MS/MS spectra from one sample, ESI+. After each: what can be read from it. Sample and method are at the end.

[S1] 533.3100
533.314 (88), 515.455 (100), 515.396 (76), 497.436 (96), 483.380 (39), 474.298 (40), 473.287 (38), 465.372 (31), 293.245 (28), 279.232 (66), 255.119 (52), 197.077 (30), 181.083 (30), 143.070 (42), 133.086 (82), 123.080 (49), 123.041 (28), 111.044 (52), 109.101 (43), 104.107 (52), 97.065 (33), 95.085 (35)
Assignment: Best ion formula, uncertain: C30H45O8+. This spectrum alone may not be enough to confirm it. It comes off at 514 s.

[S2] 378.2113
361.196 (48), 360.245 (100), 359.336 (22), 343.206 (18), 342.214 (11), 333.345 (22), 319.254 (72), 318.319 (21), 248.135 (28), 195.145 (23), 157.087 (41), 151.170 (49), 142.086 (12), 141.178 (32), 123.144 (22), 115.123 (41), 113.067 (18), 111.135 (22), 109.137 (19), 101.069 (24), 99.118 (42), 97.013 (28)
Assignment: Low-mass fragments fit 142.086 C7H12NO2+, 115.123 C6H15N2+. It comes off at 509 s.

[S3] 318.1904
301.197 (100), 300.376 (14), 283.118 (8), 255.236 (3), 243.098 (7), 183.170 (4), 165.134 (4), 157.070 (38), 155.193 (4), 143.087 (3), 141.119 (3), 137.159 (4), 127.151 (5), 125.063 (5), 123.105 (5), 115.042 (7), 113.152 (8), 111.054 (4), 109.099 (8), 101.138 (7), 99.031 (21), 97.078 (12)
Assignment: The ion is C15H28NO6+. A better scan would help confirm this. Some main peaks are unassigned, so the spectrum may be mixed. It comes off at 510 s.

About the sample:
Acquired on: LTQ Velos ETD
Study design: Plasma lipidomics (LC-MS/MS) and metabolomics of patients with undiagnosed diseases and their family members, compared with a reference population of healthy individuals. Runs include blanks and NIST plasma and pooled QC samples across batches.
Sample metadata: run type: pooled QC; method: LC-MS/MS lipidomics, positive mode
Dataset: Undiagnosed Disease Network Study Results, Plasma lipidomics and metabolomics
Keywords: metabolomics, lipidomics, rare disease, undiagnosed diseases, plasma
